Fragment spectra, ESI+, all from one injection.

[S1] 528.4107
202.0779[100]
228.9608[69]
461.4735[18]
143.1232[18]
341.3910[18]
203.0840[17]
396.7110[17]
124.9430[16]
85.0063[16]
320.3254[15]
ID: Ion formula probably C26H58NO9+. This scan alone may not settle the call. Much of the strong signal is not assigned to this ion. Observed at 0.5 min. CE 23.

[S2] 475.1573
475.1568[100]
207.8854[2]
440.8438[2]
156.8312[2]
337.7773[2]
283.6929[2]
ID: Ion formula probably C22H28NaO10+. Another ion of the same compound would help confirm this. Observed at 1.7 min. CE 23.

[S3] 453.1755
453.1752[100] [C22H29O10+ (precursor)]
155.0702[23] [C8H11O3+]
409.1486[21] [C20H25O9+ (loss of C2H4O)]
237.0757[8] [C12H13O5+]
193.0494[7] [C10H9O4+]
365.1223[4] [C18H21O8+ (loss of C4H8O2)]
281.1019[3] [C14H17O6+]
255.0870[2] [C12H15O6+]
111.0442[1] [C6H7O2+]
392.4117[1]
315.1562[1]
248.7578[1]
270.9775[1]
119.1038[1]
270.2240[1]
ID: Tentatively O=C1CCCCC(=O)OCCOCCOC(=O)c2cccc(c2)C(=O)OCCOCCO1 or a related isomer (C22H28O10, [M+H]+). Likely class: Carboxylic acids and derivatives. (p = 0.51). Observed at 1.7 min. CE 23.
Possible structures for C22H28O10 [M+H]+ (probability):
  0.30 O=C1CCCCC(=O)OCCOCCOC(=O)c2ccccc2C(=O)OCCOCCO1
  0.23 O=C1CCCCC(=O)OCCOCCOC(=O)c2cccc(c2)C(=O)OCCOCCO1
  0.03 O=C1CCCCC(=O)OCCOCCOC(=O)c2ccc(cc2)C(=O)OCCOCCO1 (in silico)
  0.44 something else

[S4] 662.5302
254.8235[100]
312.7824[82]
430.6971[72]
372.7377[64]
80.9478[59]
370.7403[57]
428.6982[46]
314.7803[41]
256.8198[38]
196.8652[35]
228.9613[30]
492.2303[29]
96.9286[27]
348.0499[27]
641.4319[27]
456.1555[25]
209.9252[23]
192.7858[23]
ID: Likely inorganic or metal-containing ion. (p = 0.80). Observed at 1.6 min. CE 23.

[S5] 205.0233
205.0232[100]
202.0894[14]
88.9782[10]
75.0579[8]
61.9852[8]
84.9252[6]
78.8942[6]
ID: Likely inorganic or metal-containing ion. (p = 0.65) The spectrum may be mixed. Observed at 1.2 min. CE 23.

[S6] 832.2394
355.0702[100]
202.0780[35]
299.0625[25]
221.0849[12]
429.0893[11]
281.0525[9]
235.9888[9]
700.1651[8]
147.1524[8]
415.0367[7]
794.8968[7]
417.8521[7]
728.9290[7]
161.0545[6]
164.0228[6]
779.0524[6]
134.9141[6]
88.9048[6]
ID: Likely siloxane background ion. This scan alone may not settle the call. (p = 0.93). Observed at 0.3 min. CE 23.

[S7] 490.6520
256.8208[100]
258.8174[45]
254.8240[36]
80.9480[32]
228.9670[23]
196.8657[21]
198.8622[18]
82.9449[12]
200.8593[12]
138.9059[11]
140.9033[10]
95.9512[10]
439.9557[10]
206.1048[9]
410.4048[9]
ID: Likely inorganic or metal-containing ion. (p = 0.80). Observed at 1.5 min. CE 23.

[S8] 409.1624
202.0776[100] [C16H10+•]
409.1632[68] [C22H26NaO6+ (precursor)]
88.9781[19]
93.0283[17]
329.7069[16]
202.0677[16]
ID: Ion formula probably C22H26NaO6+. Another ion of the same compound would help confirm this. (p = 0.66). Observed at 1.3 min. CE 23.

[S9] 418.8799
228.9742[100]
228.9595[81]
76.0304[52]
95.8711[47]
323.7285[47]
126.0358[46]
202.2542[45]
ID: Likely inorganic or metal-containing ion. (p = 0.65) The spectrum may be mixed. Observed at 0.2 min. CE 23.

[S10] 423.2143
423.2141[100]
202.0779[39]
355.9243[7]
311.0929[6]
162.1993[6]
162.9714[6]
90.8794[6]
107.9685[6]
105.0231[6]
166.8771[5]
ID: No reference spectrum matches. Candidate ion formulas, none certain: C20H36ClO7+ (33% of fragment height). Observed at 0.3 min. CE 23.

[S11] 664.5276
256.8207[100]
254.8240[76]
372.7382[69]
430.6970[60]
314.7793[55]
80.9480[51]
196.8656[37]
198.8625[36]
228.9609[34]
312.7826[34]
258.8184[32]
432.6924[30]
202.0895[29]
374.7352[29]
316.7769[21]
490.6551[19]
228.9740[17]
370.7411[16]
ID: Likely inorganic or metal-containing ion. (p = 0.80). Observed at 1.5 min. CE 23.

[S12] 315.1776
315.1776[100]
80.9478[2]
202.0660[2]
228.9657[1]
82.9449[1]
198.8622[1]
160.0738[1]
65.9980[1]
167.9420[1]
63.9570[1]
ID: Ion formula probably C14H28NaO6+. Observed at 1.7 min. CE 23.

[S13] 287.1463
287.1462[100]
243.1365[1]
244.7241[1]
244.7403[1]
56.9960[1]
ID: Ion formula probably C12H24NaO6+. This scan alone may not settle the call. Observed at 1.6 min. CE 23.

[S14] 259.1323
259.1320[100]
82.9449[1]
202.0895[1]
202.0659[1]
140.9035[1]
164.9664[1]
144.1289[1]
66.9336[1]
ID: Ion formula probably C16H19O3+. This scan alone may not settle the call. Observed at 1.6 min. CE 23.

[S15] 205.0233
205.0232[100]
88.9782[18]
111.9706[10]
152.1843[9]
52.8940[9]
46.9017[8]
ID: Likely inorganic or metal-containing ion. (p = 0.65) The spectrum may be mixed. Observed at 0.6 min. CE 23.

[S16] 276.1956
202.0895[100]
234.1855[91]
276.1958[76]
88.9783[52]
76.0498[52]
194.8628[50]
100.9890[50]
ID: Likely formula C17H25NO2 ([M+H]+, ion C17H26NO2+). Much of the strong signal is not assigned to this ion. Observed at 0.2 min. CE 23.

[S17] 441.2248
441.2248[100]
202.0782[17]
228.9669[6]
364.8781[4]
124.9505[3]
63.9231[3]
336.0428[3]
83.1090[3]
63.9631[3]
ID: Ion formula probably C24H34NaO6+. Another ion of the same compound would help confirm this. Observed at 0.8 min. CE 23.

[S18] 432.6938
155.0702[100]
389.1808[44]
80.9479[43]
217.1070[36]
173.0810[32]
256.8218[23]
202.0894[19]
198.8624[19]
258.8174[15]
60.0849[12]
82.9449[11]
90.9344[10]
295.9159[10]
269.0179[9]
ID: Likely inorganic or metal-containing ion. This scan alone may not settle the call. (p = 0.78). Observed at 1.6 min. CE 23.

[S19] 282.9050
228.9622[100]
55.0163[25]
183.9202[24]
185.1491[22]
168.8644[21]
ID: Likely inorganic or metal-containing ion. (p = 0.65). Observed at 0.5 min. CE 23.

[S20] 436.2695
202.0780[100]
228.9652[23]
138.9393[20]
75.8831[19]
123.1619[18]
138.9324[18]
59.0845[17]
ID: Ion formula probably C24H38NO6+. This scan alone may not settle the call. Observed at 0.8 min. CE 23.

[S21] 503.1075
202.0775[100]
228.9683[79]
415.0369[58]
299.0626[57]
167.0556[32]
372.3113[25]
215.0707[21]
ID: Likely siloxane background ion. (p = 0.95). Observed at 1.3 min. CE 23.

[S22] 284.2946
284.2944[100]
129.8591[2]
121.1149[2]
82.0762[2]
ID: Ion formula probably C18H38NO+. Observed at 0.0 min. CE 23.

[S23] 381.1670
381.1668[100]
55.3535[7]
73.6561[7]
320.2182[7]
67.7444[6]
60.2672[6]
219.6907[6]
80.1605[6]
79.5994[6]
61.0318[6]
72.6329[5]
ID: Ion formula probably C21H26NaO5+. Another ion of the same compound would help confirm this. Observed at 0.7 min. CE 23.

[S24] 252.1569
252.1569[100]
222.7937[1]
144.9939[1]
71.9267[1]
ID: Ion formula probably C12H23NNaO3+. This scan alone may not settle the call. Observed at 1.6 min. CE 23.

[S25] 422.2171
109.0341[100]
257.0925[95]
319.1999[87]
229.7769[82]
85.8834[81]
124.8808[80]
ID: Ion formula probably C22H32NO7+. Another ion of the same compound would help confirm this. Much of the strong signal is not assigned to this ion. Observed at 0.9 min. CE 23.

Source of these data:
Sample origin: Homo sapiens
Instrument: Thermo Orbitrap Exploris 240
Preparation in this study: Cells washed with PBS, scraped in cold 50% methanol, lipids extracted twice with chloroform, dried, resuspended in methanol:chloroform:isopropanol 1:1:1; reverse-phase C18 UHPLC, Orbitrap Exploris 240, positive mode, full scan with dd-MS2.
Time: 48 hours post infection
Strain: HFF-hTERT fibroblasts
Material: cultured fibroblast cells
Treatment: HCMV infection (TB40/E-GFP)
Run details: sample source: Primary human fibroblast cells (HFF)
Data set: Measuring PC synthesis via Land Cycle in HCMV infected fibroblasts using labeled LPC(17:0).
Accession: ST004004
